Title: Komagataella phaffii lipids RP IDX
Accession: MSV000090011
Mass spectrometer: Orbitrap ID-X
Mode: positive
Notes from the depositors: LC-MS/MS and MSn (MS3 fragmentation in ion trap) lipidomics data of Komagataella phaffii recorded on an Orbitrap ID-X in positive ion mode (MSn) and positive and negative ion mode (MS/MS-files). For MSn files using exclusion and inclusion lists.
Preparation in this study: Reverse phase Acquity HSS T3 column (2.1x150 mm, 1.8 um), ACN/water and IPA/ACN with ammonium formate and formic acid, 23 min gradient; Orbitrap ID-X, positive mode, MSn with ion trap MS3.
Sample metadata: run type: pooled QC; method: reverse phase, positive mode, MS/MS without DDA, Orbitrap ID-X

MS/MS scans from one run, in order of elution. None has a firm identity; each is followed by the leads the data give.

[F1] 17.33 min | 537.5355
282.2795/1.000 C18H36NO+
299.3063/0.450
281.2957/0.373
147.0970/0.061
282.2443/0.053
147.1093/0.048
203.2377/0.031
Best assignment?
[M+H]+ of C34H68N2O2; probably N-[2-(hexadecanoylamino)ethyl]hexadecanamide, CCCCCCCCCCCCCCCC(=O)NCCNC(=O)CCCCCCCCCCCCCCC or a near isomer. Likely class: Fatty Acyls.
Chance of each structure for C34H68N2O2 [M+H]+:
- N-[2-(hexadecanoylamino)ethyl]hexadecanamide, CCCCCCCCCCCCCCCC(=O)NCCNC(=O)CCCCCCCCCCCCCCC 0.72
- 2-hexyl-N-[2-(2-hexyldecanoylamino)ethyl]decanamide, CCCCCCCCC(CCCCCC)C(=O)NCCNC(=O)C(CCCCCC)CCCCCCCC 0.04
- other 0.24

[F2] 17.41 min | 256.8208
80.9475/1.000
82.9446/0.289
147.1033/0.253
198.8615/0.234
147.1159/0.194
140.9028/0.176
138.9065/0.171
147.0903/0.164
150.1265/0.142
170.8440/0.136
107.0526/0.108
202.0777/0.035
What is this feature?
Reads as inorganic or metal-containing ion.

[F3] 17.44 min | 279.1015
251.0704/1.000 C16H11O3+ (loss of C2H4)
223.0755/0.349 C15H11O2+ (loss of C3H4O)
149.0239/0.155 C8H5O3+
147.0983/0.138
233.0591/0.125 C16H9O2+ (loss of C2H6O)
147.1114/0.122
257.7282/0.097
268.9044/0.075
117.1241/0.068
221.8608/0.067
Identity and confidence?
Tentative composition C18H15O3+.

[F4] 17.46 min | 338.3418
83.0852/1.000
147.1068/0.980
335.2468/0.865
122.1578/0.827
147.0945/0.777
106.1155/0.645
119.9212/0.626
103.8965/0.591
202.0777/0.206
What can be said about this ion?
Tentative composition C22H44NO+. Some main peaks are unassigned, so the spectrum may be mixed.

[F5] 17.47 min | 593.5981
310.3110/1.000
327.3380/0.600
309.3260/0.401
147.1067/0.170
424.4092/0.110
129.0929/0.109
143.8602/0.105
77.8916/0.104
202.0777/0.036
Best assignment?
The ion is C38H77N2O2+.

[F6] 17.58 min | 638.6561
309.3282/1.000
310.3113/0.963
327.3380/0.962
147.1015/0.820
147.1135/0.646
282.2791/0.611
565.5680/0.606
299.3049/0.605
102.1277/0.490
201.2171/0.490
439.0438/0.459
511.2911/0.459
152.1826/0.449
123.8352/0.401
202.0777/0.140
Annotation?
Reads as inorganic or metal-containing ion. A better scan would help confirm this.

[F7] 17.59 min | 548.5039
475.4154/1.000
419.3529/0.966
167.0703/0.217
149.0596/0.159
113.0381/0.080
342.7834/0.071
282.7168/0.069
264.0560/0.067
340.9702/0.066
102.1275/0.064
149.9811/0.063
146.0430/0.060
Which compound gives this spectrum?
The ion is C35H66NO3+.

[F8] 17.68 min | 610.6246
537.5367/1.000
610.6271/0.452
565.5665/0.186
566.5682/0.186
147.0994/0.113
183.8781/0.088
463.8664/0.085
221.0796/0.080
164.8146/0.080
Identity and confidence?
Reads as inorganic or metal-containing ion.
